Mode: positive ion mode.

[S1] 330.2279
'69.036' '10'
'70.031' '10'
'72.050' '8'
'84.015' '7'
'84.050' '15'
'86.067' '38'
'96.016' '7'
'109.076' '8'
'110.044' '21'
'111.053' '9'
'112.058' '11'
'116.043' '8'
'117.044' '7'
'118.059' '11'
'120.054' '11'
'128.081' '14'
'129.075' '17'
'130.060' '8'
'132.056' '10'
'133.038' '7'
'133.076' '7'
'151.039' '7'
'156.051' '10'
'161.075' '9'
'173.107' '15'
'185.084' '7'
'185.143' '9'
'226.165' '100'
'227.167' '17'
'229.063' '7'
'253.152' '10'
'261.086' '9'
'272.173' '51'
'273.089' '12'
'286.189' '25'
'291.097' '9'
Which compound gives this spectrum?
Tentative composition C17H32NO5+. A better scan would help confirm this. Some main peaks are unassigned, so the spectrum may be mixed. tR 162 s.

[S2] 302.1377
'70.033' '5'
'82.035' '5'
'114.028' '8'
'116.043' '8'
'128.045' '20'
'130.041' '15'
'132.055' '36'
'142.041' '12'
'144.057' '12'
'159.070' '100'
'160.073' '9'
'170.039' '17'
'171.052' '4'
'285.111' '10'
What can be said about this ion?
Neutral losses: NH3 to 285.111. By mass alone: 132.055 C7H6N3+. No formula scored well. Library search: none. tR 158 s.

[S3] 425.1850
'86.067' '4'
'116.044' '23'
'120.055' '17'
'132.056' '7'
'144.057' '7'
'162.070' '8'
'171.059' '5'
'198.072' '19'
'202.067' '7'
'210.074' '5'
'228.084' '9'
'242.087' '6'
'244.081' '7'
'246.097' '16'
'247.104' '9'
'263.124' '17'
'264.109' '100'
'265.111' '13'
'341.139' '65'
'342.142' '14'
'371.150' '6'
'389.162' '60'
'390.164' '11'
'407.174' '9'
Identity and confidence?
Neutral losses: 2 H2O to 389.162. By mass alone: 132.056 C7H6N3+, 120.055 C6H6N3+. No formula scored well. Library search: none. tR 152 s.

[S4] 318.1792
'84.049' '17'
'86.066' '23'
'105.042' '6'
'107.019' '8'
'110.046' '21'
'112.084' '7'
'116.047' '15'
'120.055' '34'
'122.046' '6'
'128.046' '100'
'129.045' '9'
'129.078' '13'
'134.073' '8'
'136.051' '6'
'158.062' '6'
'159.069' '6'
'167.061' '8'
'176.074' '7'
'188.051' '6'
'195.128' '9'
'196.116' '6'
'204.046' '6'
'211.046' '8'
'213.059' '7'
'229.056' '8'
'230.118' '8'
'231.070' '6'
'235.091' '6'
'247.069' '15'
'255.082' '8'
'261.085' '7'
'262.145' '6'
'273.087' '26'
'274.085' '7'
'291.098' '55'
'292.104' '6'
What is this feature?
By mass alone: 120.055 C6H6N3+. No formula scored well. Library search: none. tR 161 s.

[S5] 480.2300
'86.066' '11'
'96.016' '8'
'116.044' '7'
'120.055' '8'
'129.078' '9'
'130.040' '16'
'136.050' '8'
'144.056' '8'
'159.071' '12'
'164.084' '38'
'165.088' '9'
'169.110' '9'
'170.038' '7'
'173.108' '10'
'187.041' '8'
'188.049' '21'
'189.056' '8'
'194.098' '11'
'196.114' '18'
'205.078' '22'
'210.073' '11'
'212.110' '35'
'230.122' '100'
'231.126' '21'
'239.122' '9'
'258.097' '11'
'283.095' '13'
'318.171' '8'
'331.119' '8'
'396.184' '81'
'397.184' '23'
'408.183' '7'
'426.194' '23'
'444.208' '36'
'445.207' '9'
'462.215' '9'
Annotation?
Neutral losses: 2 H2O to 444.208. By mass alone: 173.108 C11H13N2+, 130.040 C7H4N3+, 120.055 C6H6N3+. No formula scored well. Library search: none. tR 163 s.

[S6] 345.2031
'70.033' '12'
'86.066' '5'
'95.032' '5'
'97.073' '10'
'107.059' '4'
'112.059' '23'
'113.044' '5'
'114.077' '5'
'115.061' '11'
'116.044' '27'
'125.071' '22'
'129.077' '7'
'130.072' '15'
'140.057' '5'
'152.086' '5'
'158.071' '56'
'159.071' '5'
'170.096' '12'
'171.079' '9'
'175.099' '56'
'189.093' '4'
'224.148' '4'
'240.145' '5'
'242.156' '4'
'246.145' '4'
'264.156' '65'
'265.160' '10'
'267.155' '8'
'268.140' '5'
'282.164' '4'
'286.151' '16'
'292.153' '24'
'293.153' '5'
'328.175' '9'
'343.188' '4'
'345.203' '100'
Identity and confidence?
Neutral losses: NH3 to 328.175, C6H6 to 267.155. By mass alone: 170.096 C12H12N+, 158.071 C9H8N3+. No formula scored well. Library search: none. tR 152 s.

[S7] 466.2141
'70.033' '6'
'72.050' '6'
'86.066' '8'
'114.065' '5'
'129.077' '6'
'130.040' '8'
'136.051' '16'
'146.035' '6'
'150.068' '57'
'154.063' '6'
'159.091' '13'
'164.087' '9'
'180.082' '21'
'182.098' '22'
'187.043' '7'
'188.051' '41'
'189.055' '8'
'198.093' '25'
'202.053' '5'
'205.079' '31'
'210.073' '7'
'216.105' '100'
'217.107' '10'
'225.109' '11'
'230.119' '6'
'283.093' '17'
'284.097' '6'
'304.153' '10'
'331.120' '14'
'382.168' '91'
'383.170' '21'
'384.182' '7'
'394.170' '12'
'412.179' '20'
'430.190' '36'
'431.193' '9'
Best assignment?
By mass alone: 159.091 C10H11N2+, 130.040 C7H4N3+. No formula scored well. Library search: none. tR 149 s.

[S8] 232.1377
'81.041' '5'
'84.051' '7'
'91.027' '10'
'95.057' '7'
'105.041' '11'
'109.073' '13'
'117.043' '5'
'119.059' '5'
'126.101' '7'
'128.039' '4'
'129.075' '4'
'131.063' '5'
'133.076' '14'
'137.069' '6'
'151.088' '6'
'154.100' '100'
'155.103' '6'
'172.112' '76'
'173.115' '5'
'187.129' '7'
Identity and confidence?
No formula scored well. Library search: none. tR 144 s.

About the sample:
Organism or sample type: Tricholoma mutabile
Acquired on: impact HD
Study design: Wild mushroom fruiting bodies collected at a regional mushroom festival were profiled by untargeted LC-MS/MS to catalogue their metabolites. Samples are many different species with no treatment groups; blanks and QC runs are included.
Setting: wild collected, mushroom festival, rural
Material: mushroom fruiting body tissue
Extract: methanol
Study: Mount Pisgah Mushrooms 2019 Samples
